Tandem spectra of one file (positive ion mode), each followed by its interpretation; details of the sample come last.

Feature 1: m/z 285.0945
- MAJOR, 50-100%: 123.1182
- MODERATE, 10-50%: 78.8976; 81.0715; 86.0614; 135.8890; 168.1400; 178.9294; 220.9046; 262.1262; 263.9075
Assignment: Tentative composition C11H18NaO7+. Another ion of the same compound would help confirm this. Elutes at 3.1 min.

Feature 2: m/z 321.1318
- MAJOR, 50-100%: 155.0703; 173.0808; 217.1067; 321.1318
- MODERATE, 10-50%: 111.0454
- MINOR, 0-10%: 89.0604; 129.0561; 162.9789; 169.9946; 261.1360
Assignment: Ranked ion formulas (unconfirmed): C17H21O6+ 0.51. Top candidate: [M+H]+ of C17H20O6. Assuming C17H21O6+: fragments: 217.1067 C10H17O5+, 173.0808 C8H13O4+, 155.0703 C8H11O3+, 129.0561 C6H9O3+, 111.0454 C6H7O2+, 89.0604 C4H9O2+. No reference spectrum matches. Elutes at 3.2 min.

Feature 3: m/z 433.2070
- MAJOR, 50-100%: 155.0702 [C8H11O3+]
- MODERATE, 10-50%: 111.0443 [C6H7O2+]; 173.0807 [C8H13O4+]; 217.1067 [C10H17O5+]; 433.2064 [C20H33O10+ precursor]
- MINOR, 0-10%: 83.0497 [C5H7O+]; 83.0860; 113.0600; 127.0755 [C7H11O2+]; 129.0547 [C6H9O3+]; 156.0736; 174.0838; 199.0960; 218.1104; 261.1328; 345.1534; 389.1800 [C18H29O9+ (C2H4O lost)]; 390.1830
Assignment: [M+H]+ of C20H32O10; best candidate, uncertain: 1,4,7,14,17,20-hexaoxacyclohexacosane-8,13,21,26-tetrone, O=C1CCCCC(=O)OCCOCCOC(=O)CCCCC(=O)OCCOCCO1. Likely class: Carboxylic acids and derivatives. Estimated probability 0.67. Elutes at 3.2 min.
Candidates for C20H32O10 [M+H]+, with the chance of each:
- 1,4,7,14,17,20-hexaoxacyclohexacosane-8,13,21,26-tetrone, O=C1CCCCC(=O)OCCOCCOC(=O)CCCCC(=O)OCCOCCO1: 0.67
- other: 0.33

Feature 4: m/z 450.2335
- MAJOR, 50-100%: 155.0702 [C8H11O3+]; 433.2063 [C20H33O10+ (NH3 lost)]
- MODERATE, 10-50%: 173.0807 [C8H13O4+]; 217.1070 [C10H17O5+]; 389.1810 [C18H29O9+ (C2H7NO lost)]; 434.2109
- MINOR, 0-10%: 83.0501 [C5H7O+]; 83.0865; 85.8859; 93.0768; 111.0443 [C6H7O2+]; 129.0558; 156.0755; 173.0676; 218.1127; 345.1593; 390.1881; 435.2182
Assignment: [M+NH4]+ of C20H32O10, probably 1,4,7,14,17,20-hexaoxacyclohexacosane-8,13,21,26-tetrone, O=C1CCCCC(=O)OCCOCCOC(=O)CCCCC(=O)OCCOCCO1. Estimated probability 0.74. Elutes at 3.2 min.
Candidates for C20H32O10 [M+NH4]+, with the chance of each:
- 1,4,7,14,17,20-hexaoxacyclohexacosane-8,13,21,26-tetrone, O=C1CCCCC(=O)OCCOCCOC(=O)CCCCC(=O)OCCOCCO1: 0.74
- other: 0.26

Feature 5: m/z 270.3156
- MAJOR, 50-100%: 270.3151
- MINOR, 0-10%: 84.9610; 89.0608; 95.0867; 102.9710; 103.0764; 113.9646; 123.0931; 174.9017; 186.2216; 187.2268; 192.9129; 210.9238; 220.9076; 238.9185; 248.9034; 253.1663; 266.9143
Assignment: Tentative composition C18H40N+. A better scan would help confirm this. Elutes at 3.2 min.

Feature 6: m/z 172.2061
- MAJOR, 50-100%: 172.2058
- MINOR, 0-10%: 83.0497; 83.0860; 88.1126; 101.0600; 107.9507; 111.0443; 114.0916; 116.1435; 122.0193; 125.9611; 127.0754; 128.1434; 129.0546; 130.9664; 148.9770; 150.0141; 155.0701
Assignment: Tentative composition C11H26N+. This spectrum alone may not be enough to confirm it. Elutes at 3.2 min.

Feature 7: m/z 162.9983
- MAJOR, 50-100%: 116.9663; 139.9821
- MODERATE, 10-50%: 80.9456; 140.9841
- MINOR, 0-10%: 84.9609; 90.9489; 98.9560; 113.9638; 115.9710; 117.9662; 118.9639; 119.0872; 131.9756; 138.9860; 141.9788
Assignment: Likely inorganic or metal-containing ion. Estimated probability 0.80. Elutes at 3.2 min.

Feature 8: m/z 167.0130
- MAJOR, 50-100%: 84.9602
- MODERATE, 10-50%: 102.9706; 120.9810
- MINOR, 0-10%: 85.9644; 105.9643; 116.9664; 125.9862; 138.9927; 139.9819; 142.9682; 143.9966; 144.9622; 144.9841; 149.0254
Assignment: Likely inorganic or metal-containing ion. Estimated probability 0.80. Elutes at 3.2 min.

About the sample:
Organism: Homo sapiens
Instrument: Q Exactive
Preparation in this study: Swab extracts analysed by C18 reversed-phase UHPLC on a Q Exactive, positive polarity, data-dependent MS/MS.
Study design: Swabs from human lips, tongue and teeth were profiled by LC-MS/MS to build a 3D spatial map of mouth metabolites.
Method: C18 RP-UHPLC, Q Exactive, positive mode
Material: mouth swab
Project: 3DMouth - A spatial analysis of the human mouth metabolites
Keywords: Human, Swab, Mouth, Teeth
